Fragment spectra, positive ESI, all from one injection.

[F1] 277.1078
- Moderate (8-33%): 43.0177 [C2H3O+] 78.0445 128.0648 131.0010 131.0846 [C10H11+] 133.0998 [C10H13+] 143.0833 147.0798 [C10H11O+] 149.0961 [C10H13O+] 151.0747 [C9H11O2+] 161.0955 [C11H13O+] 170.9735 173.1319 179.1068 [C11H15O2+ (C4H2O3 lost)] 194.9340 214.0953 231.0967 259.0965 [C15H15O4+ (H2O lost)]
- Intense (above 33% of base peak): 95.0844 [C7H11+] 189.0898 [C12H13O2+ (C3H4O3 lost)] 213.0891 [C14H13O2+ (CH2O2 + H2O lost)] 277.1071 [C15H17O5+ (precursor)]
Result: Ion C15H17O5+, likely [M+H]+ of C15H16O5; structure open. Retention 149 s.

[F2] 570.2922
- Faint (below 8%): 91.0552 160.8082 171.0783 173.0907 231.1037 233.1168 [C14H17O3+] 242.2840 259.7375 278.7319 284.7584 295.1838 295.2151 296.1197 359.1540 [C13H27O11+] 377.1623 393.1920
- Moderate (8-33%): 71.0848 [C5H11+] 189.0901 [C12H13O2+] 259.0970 [C15H15O4+]
- Intense (above 33% of base peak): 83.0491 [C5H7O+] 277.1072 [C15H17O5+] 295.1171 [C15H19O6+]
Result: Ion C28H44NO11+, likely [M+NH4]+ of C28H40O11; structure open. A better scan would help confirm this. Retention 156 s.
Structure candidates for C28H40O11 [M+NH4]+, most likely first: CC=C(C)C(=O)OC1C(C)=C2C(C1OC(=O)CCCCC)C(C)(OC(C)=O)CC(O)C1(O)C2OC(=O)C1(C)O, p=17%; not listed, p=83%

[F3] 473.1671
- Moderate (8-33%): 57.0331 [C3H5O+] 148.0754 157.0999 [C12H13+] 174.9904 182.9964
- Intense (above 33% of base peak): 43.0173 [C2H3O+] 69.0336 [C4H5O+] 81.0696 [C6H9+] 85.0281 [C4H5O2+] 87.0074 [C3H3O3+] 93.0698 [C7H9+] 97.0282 [C5H5O2+] 99.0445 [C5H7O2+] 103.0382 [C4H7O3+] 105.0693 [C8H9+] 125.0591 [C7H9O2+] 127.0390 [C6H7O3+] 149.0594 [C9H9O2+] 149.0963 [C10H13O+] 167.0703 [C9H11O3+] 179.0699 [C10H11O3+] 257.1309 [C20H17+]
Result: Ion C21H29O12+, likely [M+H]+ of C21H28O12; structure open. A better scan would help confirm this. Retention 88 s.

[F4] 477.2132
- Faint (below 8%): 43.0174 [C2H3O+] 105.0691 [C8H9+] 107.0850 119.0855 [C9H11+] 128.0621 142.0772 147.0796 149.0957 160.0881 167.0848 [C13H11+] 171.0795 [C12H11O+] 185.0960 [C13H13O+] 187.0735 205.0857 [C12H13O3+] 231.1000 [C14H15O3+]
- Moderate (8-33%): 143.0845 [C11H11+] 161.0951 [C11H13O+] 189.0904 [C12H13O2+] 213.0894 [C14H13O2+] 215.1054 [C14H15O2+]
- Intense (above 33% of base peak): 55.0538 [C4H7+] 83.0488 [C5H7O+]
Result: Best ion formula, uncertain: C25H33O9+. Retention 142 s.

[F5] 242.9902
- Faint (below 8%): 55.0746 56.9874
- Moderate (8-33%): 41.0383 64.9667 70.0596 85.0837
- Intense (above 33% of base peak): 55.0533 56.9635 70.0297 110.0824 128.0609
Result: Best ion formula, uncertain: C7H8KO7+. Another ion of the same compound would help confirm this. Much of the strong signal is not assigned to this ion. Retention 34 s.

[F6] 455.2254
- Faint (below 8%): 122.9881 190.9147 203.1285 203.2320 205.0440 291.1270 352.2305
- Moderate (8-33%): 127.0160 217.0343 [C8H9O7+] 275.1578 455.2268 [C21H36NaO9+ (precursor)]
- Intense (above 33% of base peak): 203.0523 [C6H12NaO6+]
Result: Best ion formula, uncertain: C21H36NaO9+. Retention 77 s.

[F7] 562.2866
- Faint (below 8%): 115.0386 [C5H7O3+] 133.0483 142.0766 146.1054 157.1640 159.1176 234.1553 245.1167 259.0793 365.1956 [C20H29O6+] 366.1985 383.2085 383.2355 546.2593
- Moderate (8-33%): 295.1037 413.2168 [C21H33O8+] 545.2606 [C26H41O12+ (NH3 lost)] 562.2880 [C26H44NO12+ (precursor)]
- Intense (above 33% of base peak): 157.1011 [C12H13+] 215.1423 [C15H19O+] 233.1532 [C15H21O2+] 251.1645 [C15H23O3+]
Result: Best ion formula, uncertain: C26H44NO12+. Retention 89 s.
Structure candidates for C26H40O12 [M+NH4]+, most likely first: CC1=CC(=O)C=C(CO)C12CCC(C(C)(C)OC1OC(COC3OCC(O)(CO)C3O)C(O)C(O)C1O)C2, p=10%; not listed, p=90%

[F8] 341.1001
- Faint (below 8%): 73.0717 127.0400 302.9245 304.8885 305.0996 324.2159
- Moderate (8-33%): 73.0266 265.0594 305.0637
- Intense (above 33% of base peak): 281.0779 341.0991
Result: Best ion formula, uncertain: C17H18NaO6+. Retention 33 s.

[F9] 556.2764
- Faint (below 8%): 163.1101 [C11H15O+] 213.0876 241.0833 251.0875 286.0699 288.0251 333.1624 335.1469 [C18H23O6+] 336.1501 337.2134 377.1587 [C20H25O7+] 377.3804 381.8846 461.2162 509.1714 556.2726 [C27H42NO11+ (precursor)]
- Moderate (8-33%): 249.1095 259.0953 [C15H15O4+] 295.1162 [C15H19O6+] 439.1966 [C22H31O9+]
- Intense (above 33% of base peak): 277.1063 [C15H17O5+] 379.1740 [C20H27O7+]
Result: Ion C27H42NO11+, likely [M+NH4]+ of C27H38O11; structure open. A better scan would help confirm this. Retention 150 s.

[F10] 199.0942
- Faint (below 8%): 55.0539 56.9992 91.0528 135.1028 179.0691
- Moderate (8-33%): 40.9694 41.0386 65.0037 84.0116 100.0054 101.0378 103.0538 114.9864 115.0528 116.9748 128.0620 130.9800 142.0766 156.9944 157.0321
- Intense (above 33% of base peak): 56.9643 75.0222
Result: Low-mass fragments fit 55.0539 C4H7+, 41.0386 C3H5+. Retention 127 s.

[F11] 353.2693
- Moderate (8-33%): 43.0533 [C3H7+] 55.0546 [C4H7+] 65.0369 93.0704 [C7H9+] 94.0723 95.0846 [C7H11+] 97.0661 105.0696 [C8H9+] 109.1007 [C8H13+] 111.0797 [C7H11O+] 117.0688 [C9H9+] 123.1170 [C9H15+] 130.0766 [C10H10+•] 131.0862 [C10H11+] 142.9997 149.1316 [C11H17+] 164.9996
- Intense (above 33% of base peak): 67.0539 [C5H7+] 79.0533 [C6H7+] 81.0695 [C6H9+] 91.0543 [C7H7+] 107.0849 [C8H11+]
Result: Probably MG 18:3, C21H36O4, as [M+H]+. Retention 146 s.

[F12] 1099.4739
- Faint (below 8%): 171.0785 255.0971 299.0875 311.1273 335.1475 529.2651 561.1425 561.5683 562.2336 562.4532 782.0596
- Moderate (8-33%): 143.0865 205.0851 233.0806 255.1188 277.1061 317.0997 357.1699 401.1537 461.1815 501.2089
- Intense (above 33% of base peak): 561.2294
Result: Composition C54H76NaO22+; not identified further. Another ion of the same compound would help confirm this. Much of the strong signal is not assigned to this ion. Retention 149 s.

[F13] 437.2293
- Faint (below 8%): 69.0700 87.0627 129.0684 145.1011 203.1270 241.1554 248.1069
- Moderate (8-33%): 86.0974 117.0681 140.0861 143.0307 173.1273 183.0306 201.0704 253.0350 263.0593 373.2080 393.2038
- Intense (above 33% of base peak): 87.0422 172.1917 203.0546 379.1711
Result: Low-mass fragments fit 145.1011 C11H13+, 86.0974 C5H12N+. Retention 81 s.

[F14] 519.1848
- Moderate (8-33%): 43.0172 [C2H3O+] 115.0532 [C9H7+] 117.0687 [C9H9+] 125.0585 [C7H9O2+] 159.1153 [C12H15+] 160.0895 170.0674 171.0790 [C12H11O+] 185.0566 187.1122 [C13H15O+] 231.0995 [C14H15O3+] 237.0862 285.2998 416.1697
- Intense (above 33% of base peak): 131.0841 [C10H11+] 143.0845 [C11H11+] 147.0794 [C10H11O+] 161.0948 [C11H13O+] 189.0922 197.0975 213.0904 [C14H13O2+] 215.1069 [C14H15O2+]
Result: Best ion formula, uncertain: C26H31O11+. Retention 115 s.

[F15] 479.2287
- Moderate (8-33%): 91.0537 [C7H7+] 119.0858 [C9H11+] 121.0997 [C9H13+] 133.1022 142.0771 [C11H10+•] 143.0842 [C11H11+] 145.1005 [C11H13+] 160.0872 [C11H12O+•] 165.0914 [C10H13O2+] 171.0787 [C12H11O+] 187.1114 [C13H15O+] 189.0907 [C12H13O2+] 205.0842 [C12H13O3+] 215.0684 [C13H11O3+] 215.1064 [C14H15O2+]
- Intense (above 33% of base peak): 43.0178 [C2H3O+] 55.0540 [C4H7+] 57.0694 [C4H9+] 83.0493 [C5H7O+] 147.0794 [C10H11O+] 161.0952 [C11H13O+] 213.0906 [C14H13O2+]
Result: Best ion formula, uncertain: C25H35O9+. Retention 148 s.

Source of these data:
Species: Thapsia garganica
Preparation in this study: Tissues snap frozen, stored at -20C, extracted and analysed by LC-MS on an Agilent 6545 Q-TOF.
Data set: Thapsia Chemical Defense
